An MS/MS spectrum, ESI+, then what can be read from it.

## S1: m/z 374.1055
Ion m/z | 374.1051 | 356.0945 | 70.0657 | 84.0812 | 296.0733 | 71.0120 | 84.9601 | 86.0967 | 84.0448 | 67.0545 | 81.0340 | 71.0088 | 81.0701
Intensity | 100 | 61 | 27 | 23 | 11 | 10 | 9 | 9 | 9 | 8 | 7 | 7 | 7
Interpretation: Ion formula C13H21NNaO10+; adduct and structure open. This scan alone may not settle the call. Elutes at 78 s.
Assigned peaks: 374.1051 C13H21NNaO10+ precursor; 86.0967 C5H12N+; 84.0812 C5H10N+; 84.0448 C4H6NO+; 81.0701 C6H9+; 81.0340 C5H5O+; 71.0120 C3H3O2+; 70.0657 C4H8N+; 67.0545 C5H7+

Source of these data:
Source: Mus musculus
Instrument: Q Exactive
Latitude and longitude as deposited: 35.19 N, 97.44 W
Method: C8 column, positive mode, Q Exactive
Material: heart slices
Extract: methanol-water (1:1)
Dataset: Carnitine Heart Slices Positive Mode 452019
